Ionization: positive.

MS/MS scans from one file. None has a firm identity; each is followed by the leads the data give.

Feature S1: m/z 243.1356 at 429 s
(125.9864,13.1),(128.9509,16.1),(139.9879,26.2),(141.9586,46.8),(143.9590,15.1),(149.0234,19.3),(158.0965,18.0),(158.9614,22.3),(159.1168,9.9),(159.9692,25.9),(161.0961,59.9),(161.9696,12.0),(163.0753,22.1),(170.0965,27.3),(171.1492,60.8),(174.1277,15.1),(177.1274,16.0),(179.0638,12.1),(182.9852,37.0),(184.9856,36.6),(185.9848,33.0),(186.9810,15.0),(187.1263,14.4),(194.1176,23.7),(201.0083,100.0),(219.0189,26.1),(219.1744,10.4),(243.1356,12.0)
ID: Fragments with one fitting formula: 174.1277 C12H16N+, 170.0965 C12H12N+, 161.0961 C11H13O+. Formula: undetermined. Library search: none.

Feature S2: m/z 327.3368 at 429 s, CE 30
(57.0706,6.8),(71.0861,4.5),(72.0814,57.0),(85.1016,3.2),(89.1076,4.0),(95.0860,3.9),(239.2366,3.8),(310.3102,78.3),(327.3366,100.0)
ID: [M+H]+ of C20H42N2O; probably palmitoylputrescine, CCCCCCCCCCCCCCCC(=O)NCCCCN or a near isomer.

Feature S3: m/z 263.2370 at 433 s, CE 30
(55.0549,6.5) C4H7+,(57.0706,9.6) C4H9+,(67.0549,41.6) C5H7+ (C13H24O lost),(69.0705,10.5) C5H9+ (C13H22O lost),(79.0548,6.3) C6H7+ (C12H24O lost),(81.0704,51.3) C6H9+ (C12H22O lost),(83.0861,11.2) C6H11+ (C12H20O lost),(91.0547,7.3) C7H7+ (C11H24O lost),(93.0703,10.5) C7H9+ (C11H22O lost),(95.0860,49.5) C7H11+ (C11H20O lost),(105.0702,5.9) C8H9+ (C10H22O lost),(107.0858,7.7) C8H11+ (C10H20O lost),(109.1015,35.3) C8H13+ (C10H18O lost),(119.0857,7.9) C9H11+ (C9H20O lost),(121.1012,11.4) C9H13+ (C9H18O lost),(123.1169,18.6) C9H15+ (C9H16O lost),(133.1012,14.6) C10H13+ (C8H18O lost),(135.1168,9.6) C10H15+ (C8H16O lost),(137.1324,9.0) C10H17+ (C8H14O lost),(147.1168,9.3) C11H15+ (C7H16O lost),(149.1324,6.8) C11H17+ (C7H14O lost),(161.1324,11.6) C12H17+ (C6H14O lost),(163.1480,8.1) C12H19+ (C6H12O lost),(165.1637,6.1) C12H21+ (C6H10O lost),(175.1479,7.0) C13H19+ (C5H12O lost),(226.8933,17.8),(245.2262,35.2) C18H29+ (H2O lost),(263.2368,100.0) C18H31O+ precursor
ID: Ion formula C18H31O+; adduct and structure open.

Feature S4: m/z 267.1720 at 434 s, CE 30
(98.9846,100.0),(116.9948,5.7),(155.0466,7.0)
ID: Ranked ion formulas (unconfirmed): C12H28O4P+ (33% of fragment height). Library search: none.

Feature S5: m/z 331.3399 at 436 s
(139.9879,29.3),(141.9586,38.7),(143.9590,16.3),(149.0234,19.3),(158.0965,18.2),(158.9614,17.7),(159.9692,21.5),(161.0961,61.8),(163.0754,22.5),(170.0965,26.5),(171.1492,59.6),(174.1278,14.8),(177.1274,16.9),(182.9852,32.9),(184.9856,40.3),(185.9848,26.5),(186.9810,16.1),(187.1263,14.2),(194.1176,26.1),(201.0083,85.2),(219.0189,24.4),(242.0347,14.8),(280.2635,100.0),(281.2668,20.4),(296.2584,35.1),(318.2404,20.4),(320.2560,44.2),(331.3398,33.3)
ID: Ion formula C20H44NO2+; adduct and structure open. The selected precursor is its M+1 isotope peak.

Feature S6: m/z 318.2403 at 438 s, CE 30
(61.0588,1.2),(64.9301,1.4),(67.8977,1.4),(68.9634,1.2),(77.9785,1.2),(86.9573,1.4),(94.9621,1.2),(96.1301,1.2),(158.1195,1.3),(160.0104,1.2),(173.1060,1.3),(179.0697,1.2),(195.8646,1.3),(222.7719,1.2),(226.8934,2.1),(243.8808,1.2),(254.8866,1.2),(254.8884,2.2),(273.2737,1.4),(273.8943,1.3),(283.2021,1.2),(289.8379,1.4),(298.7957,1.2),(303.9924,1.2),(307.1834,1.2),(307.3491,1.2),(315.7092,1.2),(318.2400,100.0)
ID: Ion formula C18H33NNaO2+; adduct and structure open. Another ion of the same compound would help confirm this.

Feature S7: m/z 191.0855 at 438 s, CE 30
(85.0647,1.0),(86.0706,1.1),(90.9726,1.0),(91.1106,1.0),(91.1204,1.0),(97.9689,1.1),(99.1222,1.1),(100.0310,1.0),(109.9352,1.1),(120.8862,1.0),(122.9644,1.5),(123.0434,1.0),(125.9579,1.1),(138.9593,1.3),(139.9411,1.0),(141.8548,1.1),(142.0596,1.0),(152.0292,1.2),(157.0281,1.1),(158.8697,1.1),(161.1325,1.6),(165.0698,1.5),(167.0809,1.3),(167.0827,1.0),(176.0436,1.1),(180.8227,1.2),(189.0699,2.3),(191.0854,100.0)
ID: Ion formula probably C15H11+.

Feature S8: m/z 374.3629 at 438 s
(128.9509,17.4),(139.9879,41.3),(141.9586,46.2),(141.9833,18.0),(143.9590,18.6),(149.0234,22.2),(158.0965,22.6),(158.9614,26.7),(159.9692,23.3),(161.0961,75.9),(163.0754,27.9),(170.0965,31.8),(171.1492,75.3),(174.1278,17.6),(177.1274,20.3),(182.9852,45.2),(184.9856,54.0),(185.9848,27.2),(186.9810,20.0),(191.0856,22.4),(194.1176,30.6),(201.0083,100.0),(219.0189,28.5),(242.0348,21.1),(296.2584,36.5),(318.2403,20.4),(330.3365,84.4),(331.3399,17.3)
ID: Ion formula probably C22H48NO3+. A better scan would help confirm this. Much of the strong signal is not assigned to this ion.

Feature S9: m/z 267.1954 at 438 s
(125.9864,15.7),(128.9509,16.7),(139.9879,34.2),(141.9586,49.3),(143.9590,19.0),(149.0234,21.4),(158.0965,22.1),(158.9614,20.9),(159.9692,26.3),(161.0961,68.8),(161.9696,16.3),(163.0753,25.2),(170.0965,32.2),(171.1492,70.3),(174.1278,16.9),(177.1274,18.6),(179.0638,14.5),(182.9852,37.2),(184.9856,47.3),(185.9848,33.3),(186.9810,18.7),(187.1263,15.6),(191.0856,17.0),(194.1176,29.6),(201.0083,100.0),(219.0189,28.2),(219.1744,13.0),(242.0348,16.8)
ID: Formula: undetermined. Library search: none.

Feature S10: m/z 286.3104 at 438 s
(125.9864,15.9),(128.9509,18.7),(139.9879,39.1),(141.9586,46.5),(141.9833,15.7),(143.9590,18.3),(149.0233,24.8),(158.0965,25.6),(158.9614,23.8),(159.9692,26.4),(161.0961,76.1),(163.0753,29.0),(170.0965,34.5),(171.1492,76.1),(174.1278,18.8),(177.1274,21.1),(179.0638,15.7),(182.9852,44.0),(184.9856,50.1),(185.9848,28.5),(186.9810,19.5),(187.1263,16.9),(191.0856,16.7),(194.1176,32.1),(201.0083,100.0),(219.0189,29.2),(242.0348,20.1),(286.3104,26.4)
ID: Ion formula C18H40NO+; adduct and structure open. A better scan would help confirm this. Much of the strong signal is not assigned to this ion.

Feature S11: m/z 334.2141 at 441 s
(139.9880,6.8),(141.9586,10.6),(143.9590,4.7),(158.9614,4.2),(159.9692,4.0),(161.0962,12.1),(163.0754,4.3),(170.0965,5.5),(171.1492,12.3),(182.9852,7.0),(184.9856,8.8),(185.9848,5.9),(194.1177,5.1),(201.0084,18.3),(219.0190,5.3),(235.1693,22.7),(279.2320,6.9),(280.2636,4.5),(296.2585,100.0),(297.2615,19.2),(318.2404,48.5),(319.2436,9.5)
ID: Ion formula C18H33KNO2+; adduct and structure open. Another ion of the same compound would help confirm this. Much of the strong signal is not assigned to this ion.

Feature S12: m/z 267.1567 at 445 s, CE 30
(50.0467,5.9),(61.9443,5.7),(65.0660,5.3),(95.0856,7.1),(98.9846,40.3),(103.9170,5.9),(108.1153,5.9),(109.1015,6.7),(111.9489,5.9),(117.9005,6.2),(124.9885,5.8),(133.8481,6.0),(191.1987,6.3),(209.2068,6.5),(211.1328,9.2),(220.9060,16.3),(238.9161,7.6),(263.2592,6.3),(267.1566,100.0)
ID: Fragments with one fitting formula: 109.1015 C8H13+, 95.0856 C7H11+. Formula: undetermined. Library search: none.

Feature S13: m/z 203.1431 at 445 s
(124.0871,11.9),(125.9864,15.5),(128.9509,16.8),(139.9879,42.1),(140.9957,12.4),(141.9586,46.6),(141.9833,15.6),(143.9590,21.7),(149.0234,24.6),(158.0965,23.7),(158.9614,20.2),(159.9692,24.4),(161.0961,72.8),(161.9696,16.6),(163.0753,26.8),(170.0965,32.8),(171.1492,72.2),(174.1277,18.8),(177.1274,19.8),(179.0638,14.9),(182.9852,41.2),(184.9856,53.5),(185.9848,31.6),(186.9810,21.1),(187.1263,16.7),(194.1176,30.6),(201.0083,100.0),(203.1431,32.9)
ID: Ion formula C14H19O+; adduct and structure open. A better scan would help confirm this. Much of the strong signal is not assigned to this ion.

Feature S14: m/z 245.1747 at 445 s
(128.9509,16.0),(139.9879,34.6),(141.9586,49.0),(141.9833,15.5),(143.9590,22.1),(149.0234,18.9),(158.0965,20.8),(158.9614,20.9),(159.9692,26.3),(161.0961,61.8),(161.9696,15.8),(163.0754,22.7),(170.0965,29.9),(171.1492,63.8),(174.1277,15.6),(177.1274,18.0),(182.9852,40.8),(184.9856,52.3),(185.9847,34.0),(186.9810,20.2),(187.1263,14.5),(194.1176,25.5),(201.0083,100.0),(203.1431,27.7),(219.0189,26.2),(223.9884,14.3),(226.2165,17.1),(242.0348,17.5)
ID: Fragments with one fitting formula: 174.1277 C12H16N+, 170.0965 C12H12N+, 158.0965 C11H12N+. Formula: undetermined. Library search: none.

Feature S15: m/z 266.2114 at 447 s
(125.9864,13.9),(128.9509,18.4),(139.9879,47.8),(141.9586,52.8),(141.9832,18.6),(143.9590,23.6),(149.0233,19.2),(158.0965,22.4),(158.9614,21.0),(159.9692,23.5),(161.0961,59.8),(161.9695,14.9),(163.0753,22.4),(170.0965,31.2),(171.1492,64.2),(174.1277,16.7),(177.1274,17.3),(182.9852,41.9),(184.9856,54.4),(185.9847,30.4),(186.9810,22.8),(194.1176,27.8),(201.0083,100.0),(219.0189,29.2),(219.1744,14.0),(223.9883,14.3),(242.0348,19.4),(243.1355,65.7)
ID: Formula: undetermined. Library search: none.

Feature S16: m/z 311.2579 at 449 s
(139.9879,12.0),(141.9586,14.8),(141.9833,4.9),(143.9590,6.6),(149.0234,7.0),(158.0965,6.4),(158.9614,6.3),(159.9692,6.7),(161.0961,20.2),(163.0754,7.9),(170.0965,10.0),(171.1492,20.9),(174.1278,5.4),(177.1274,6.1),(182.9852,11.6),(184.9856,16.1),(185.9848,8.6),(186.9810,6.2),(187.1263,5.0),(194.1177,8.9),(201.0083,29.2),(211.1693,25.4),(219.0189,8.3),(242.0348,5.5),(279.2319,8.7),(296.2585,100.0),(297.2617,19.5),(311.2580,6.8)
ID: Ion formula C19H35O3+; adduct and structure open. A better scan would help confirm this. Much of the strong signal is not assigned to this ion.

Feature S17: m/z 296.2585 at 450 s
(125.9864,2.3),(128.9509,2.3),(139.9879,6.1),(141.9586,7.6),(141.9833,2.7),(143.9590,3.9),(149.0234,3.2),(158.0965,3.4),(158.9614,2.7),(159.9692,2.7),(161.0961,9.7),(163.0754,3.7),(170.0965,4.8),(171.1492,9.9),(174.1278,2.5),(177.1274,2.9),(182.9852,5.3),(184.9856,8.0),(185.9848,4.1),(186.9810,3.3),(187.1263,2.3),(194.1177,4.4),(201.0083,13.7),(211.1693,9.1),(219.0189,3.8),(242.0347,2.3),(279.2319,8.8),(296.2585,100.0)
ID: Ion formula C18H34NO2+; adduct and structure open. A better scan would help confirm this.

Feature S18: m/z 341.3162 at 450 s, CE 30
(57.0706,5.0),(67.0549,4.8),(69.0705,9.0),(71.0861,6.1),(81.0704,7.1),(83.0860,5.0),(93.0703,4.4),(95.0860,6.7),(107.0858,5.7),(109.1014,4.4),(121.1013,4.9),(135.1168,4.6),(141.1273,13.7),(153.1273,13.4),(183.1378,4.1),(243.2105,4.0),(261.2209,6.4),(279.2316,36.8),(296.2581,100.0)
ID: Ion formula probably C20H41N2O2+. This spectrum alone may not be enough to confirm it.

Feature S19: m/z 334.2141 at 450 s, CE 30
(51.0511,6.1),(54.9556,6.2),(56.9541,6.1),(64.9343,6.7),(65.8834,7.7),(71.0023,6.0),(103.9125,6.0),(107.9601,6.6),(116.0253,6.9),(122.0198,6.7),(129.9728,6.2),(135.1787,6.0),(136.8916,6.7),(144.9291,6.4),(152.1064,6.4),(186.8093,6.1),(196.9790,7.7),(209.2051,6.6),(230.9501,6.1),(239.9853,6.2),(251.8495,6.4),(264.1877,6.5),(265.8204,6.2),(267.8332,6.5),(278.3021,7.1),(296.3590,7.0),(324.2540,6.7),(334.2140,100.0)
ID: Ion formula C18H33KNO2+; adduct and structure open. Another ion of the same compound would help confirm this.
